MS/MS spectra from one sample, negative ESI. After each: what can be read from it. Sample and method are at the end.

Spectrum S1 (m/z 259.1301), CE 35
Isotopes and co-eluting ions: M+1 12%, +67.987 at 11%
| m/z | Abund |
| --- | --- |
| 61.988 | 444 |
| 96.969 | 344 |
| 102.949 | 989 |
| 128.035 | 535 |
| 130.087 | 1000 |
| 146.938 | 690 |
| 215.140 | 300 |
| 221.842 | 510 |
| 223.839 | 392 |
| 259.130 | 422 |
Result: Ion formula C11H19N2O5-; adduct and structure open. Much of the strong signal is not assigned to this ion. RT = 4.8 min

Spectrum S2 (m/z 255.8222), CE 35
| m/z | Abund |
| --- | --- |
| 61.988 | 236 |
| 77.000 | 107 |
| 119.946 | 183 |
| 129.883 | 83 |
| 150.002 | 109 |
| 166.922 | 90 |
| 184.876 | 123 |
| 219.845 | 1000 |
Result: Likely inorganic or metal-containing ion. This scan alone may not settle the call. (p = 0.78). RT = 4.9 min

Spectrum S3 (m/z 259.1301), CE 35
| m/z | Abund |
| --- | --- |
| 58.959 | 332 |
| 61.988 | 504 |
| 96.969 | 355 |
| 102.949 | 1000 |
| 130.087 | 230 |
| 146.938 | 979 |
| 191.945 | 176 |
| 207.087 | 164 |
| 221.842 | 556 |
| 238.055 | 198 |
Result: Ion formula C11H19N2O5-; adduct and structure open. This scan alone may not settle the call. Much of the strong signal is not assigned to this ion. The spectrum may be mixed. RT = 4.9 min

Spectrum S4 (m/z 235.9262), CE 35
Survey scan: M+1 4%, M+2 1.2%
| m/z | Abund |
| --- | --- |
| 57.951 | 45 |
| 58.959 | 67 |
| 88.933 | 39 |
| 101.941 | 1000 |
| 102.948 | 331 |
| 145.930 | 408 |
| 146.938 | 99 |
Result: Likely inorganic or metal-containing ion. (p = 0.80). RT = 4.9 min

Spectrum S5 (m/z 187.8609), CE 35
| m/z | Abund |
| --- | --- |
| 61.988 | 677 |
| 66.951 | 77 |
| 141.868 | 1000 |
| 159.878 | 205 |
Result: Likely inorganic or metal-containing ion. This scan alone may not settle the call. (p = 0.78). RT = 4.8 min

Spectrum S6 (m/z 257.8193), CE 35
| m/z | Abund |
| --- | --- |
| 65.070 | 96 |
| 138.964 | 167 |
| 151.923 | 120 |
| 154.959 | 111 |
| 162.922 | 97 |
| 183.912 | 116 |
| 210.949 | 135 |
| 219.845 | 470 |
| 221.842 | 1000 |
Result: Likely inorganic or metal-containing ion. (p = 0.80) The spectrum may be mixed. RT = 4.9 min

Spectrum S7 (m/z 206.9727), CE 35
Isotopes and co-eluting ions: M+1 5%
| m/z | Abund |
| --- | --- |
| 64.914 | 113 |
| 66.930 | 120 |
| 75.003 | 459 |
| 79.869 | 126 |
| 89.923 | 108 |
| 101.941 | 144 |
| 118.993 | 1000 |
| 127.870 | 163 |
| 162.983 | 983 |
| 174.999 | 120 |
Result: Likely inorganic or metal-containing ion. This scan alone may not settle the call. (p = 0.78). RT = 4.8 min

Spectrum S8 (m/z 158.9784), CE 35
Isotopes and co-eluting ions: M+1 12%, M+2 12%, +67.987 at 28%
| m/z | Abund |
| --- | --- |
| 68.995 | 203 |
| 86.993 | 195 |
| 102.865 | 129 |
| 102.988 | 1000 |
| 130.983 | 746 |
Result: Likely magnesium adduct ion: MgC3H3O6-. (p = 0.86). RT = 4.8 min

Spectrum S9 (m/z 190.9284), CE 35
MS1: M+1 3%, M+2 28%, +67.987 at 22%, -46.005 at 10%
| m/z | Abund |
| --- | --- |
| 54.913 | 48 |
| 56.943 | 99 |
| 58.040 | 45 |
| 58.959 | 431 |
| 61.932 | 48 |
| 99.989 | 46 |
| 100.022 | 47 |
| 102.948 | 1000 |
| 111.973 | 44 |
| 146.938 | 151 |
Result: Likely inorganic or metal-containing ion. (p = 0.80). RT = 4.9 min

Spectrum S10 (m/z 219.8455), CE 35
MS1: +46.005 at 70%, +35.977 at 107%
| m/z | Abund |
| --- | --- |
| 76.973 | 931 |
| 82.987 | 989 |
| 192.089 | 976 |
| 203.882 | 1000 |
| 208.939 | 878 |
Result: Likely inorganic or metal-containing ion. (p = 0.65). RT = 4.9 min

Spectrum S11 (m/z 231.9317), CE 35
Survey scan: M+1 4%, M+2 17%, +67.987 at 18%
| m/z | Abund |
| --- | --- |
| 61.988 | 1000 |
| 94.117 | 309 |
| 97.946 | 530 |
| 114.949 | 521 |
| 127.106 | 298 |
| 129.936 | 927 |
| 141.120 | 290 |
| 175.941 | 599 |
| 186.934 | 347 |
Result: Likely inorganic or metal-containing ion. (p = 0.80). RT = 4.8 min

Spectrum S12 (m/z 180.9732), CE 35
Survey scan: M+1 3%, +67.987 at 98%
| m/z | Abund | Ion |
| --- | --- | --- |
| 61.088 | 113 |  |
| 87.040 | 130 |  |
| 92.919 | 424 |  |
| 92.994 | 674 |  |
| 112.985 | 1000 | C2F3O2- (loss of CHNaO2) |
| 136.983 | 489 | C2HF3NaO2- (loss of CO2) |
| 163.911 | 138 |  |
Result: Likely Trifluoroacetic acid, O=C(O)C(F)(F)F (C2HF3O2, [M-H+HCOONa]-). Another ion of the same compound would help confirm this. (p = 0.73). RT = 4.9 min

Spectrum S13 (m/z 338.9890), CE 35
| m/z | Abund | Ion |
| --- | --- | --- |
| 75.012 | 87 |  |
| 78.959 | 271 | O3P- |
| 96.969 | 1000 | H2O4P- |
| 99.872 | 100 |  |
| 131.165 | 94 |  |
| 158.924 | 107 |  |
| 172.216 | 112 |  |
| 228.237 | 99 |  |
Result: Likely formula C6H14O12P2 ([M-H]-, ion C6H13O12P2-). This scan alone may not settle the call. (p = 0.86). RT = 4.9 min.
Structure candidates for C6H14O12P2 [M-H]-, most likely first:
Fosfructose, O=P(O)(O)OCC1OC(O)(COP(=O)(O)O)C(O)C1O (25%)
1,6-di-O-phosphono-fructose, O=C(COP(=O)(O)O)C(O)C(O)C(O)COP(=O)(O)O (15%)
Fructose 2,6-bisphosphate, O=P(O)(O)OCC1OC(CO)(OP(=O)(O)O)C(O)C1O (9%)
Glucose-1,6-diphosphate, O=P(O)(O)OCC1OC(OP(=O)(O)O)C(O)C(O)C1O (9%)
O=CC(O)(COP(=O)(O)O)C(O)C(O)COP(=O)(O)O (6%)
other (36%)

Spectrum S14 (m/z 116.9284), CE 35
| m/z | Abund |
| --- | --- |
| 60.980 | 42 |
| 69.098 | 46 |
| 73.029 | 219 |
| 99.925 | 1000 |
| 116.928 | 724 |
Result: Likely inorganic or metal-containing ion. (p = 0.65). RT = 4.9 min

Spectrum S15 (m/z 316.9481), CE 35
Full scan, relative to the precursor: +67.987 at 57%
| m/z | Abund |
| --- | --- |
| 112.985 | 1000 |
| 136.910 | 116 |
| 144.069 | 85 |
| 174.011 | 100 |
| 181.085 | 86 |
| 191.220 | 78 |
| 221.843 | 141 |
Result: Likely inorganic or metal-containing ion. (p = 0.80). RT = 4.8 min

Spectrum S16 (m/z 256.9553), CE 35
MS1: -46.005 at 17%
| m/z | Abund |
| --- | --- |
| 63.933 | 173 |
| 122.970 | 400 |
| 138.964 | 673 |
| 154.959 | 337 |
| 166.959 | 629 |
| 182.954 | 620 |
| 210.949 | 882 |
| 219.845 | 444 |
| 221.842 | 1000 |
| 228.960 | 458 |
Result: Likely inorganic or metal-containing ion. (p = 0.80). RT = 4.8 min

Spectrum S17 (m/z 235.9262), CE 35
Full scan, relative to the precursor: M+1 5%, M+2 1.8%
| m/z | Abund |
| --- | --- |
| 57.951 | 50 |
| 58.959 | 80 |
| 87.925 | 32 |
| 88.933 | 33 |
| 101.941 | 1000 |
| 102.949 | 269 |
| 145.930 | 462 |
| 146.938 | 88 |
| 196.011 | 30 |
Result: Likely inorganic or metal-containing ion. (p = 0.80). RT = 4.8 min

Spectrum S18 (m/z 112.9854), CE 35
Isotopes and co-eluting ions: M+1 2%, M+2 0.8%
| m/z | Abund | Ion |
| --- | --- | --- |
| 68.995 | 1000 | CF3- (loss of CO2) |
| 84.990 | 48 | CF3O- (loss of CO) |
Result: [M-H]- of C2HF3O2; best candidate, uncertain: Trifluoroacetic acid, O=C(O)C(F)(F)F. (p = 0.60). RT = 4.8 min.
Structure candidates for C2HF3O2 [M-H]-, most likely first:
Trifluoroacetic acid, O=C(O)C(F)(F)F (60%)
other (40%)

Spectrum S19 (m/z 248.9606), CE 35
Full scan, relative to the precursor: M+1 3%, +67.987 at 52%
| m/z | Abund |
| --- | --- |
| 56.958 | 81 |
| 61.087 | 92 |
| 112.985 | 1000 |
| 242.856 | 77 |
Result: Likely inorganic or metal-containing ion. (p = 0.65). RT = 4.8 min

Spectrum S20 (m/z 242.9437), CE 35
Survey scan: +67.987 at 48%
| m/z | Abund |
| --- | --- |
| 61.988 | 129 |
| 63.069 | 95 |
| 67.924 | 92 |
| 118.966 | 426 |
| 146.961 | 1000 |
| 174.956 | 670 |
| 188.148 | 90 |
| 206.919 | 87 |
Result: Likely inorganic or metal-containing ion. This scan alone may not settle the call. (p = 0.78). RT = 4.8 min

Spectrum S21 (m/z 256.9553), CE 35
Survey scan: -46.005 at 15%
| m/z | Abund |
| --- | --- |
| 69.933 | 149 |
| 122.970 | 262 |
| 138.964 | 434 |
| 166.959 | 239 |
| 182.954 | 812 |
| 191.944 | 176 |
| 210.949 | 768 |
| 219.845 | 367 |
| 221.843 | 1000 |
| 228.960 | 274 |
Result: Likely inorganic or metal-containing ion. (p = 0.80). RT = 4.9 min

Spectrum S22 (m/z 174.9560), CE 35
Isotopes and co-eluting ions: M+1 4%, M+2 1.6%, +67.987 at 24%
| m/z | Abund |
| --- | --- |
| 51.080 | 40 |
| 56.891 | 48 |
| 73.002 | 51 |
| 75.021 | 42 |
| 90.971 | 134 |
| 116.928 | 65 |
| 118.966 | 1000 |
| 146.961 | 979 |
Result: Likely calcium adduct ion: CaC3H3O6-. (p = 0.89). RT = 4.9 min

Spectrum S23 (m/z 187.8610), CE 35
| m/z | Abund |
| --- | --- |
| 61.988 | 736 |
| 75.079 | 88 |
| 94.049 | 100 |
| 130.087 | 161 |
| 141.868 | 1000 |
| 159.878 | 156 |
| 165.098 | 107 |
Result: Likely inorganic or metal-containing ion. (p = 0.80). RT = 4.9 min

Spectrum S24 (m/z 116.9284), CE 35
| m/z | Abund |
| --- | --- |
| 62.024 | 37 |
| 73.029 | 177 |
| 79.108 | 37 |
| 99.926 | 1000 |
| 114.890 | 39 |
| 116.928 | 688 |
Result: Likely inorganic or metal-containing ion. This scan alone may not settle the call. (p = 0.78). RT = 4.8 min

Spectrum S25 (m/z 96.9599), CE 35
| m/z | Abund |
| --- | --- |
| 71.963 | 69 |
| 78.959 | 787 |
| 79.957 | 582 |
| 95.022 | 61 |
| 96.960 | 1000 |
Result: Likely inorganic or metal-containing ion. This scan alone may not settle the call. (p = 0.78). RT = 4.9 min

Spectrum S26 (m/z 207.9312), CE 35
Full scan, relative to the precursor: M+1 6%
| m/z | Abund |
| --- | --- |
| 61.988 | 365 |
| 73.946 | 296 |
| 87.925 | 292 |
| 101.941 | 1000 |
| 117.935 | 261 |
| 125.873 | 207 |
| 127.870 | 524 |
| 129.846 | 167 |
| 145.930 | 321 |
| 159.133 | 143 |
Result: Likely inorganic or metal-containing ion. (p = 0.80). RT = 4.9 min

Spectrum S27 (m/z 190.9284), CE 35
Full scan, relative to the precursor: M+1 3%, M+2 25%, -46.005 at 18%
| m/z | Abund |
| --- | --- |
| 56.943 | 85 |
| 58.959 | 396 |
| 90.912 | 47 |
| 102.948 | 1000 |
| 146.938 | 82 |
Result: Likely inorganic or metal-containing ion. (p = 0.80). RT = 4.8 min

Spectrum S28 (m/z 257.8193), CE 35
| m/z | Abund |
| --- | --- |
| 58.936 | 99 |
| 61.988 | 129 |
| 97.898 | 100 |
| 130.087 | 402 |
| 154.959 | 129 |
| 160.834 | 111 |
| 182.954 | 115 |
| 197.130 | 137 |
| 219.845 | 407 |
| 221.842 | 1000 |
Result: Likely inorganic or metal-containing ion. This scan alone may not settle the call. (p = 0.78) The spectrum may be mixed. RT = 4.8 min

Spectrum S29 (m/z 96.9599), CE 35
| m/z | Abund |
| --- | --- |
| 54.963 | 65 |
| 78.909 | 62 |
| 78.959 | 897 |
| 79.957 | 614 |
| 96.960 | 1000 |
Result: Likely inorganic or metal-containing ion. (p = 0.65). RT = 4.8 min

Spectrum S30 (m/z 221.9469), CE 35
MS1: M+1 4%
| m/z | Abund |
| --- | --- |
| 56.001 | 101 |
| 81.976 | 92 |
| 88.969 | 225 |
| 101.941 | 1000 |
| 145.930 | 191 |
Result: Likely inorganic or metal-containing ion. (p = 0.65). RT = 4.8 min

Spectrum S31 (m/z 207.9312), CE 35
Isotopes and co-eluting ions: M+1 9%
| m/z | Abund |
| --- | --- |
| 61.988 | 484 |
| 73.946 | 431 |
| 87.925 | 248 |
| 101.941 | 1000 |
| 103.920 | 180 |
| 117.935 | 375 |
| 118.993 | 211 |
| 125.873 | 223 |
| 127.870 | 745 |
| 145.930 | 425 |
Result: Likely inorganic or metal-containing ion. (p = 0.80). RT = 4.8 min

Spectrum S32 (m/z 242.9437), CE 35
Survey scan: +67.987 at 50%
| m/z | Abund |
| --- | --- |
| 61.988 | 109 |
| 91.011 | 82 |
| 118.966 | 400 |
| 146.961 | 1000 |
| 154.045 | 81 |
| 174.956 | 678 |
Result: Likely inorganic or metal-containing ion. This scan alone may not settle the call. (p = 0.78). RT = 4.9 min

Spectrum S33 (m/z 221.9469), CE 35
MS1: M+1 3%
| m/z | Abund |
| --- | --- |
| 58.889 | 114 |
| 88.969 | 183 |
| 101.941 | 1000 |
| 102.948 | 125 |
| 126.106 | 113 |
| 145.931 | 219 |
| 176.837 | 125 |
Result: Likely inorganic or metal-containing ion. (p = 0.80). RT = 4.9 min

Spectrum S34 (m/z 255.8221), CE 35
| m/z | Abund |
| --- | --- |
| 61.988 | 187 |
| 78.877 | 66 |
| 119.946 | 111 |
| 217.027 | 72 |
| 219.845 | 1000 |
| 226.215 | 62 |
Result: Likely inorganic or metal-containing ion. This scan alone may not settle the call. (p = 0.78). RT = 4.8 min

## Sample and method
Organism: Vibrio cholerae
Mass spectrometer: Thermo Fusion Orbitrap
Run details: material: bacterial cells; method: rp neg; strain: N16961 background; sample source: Bacterial origin; factor: mutanat
Project: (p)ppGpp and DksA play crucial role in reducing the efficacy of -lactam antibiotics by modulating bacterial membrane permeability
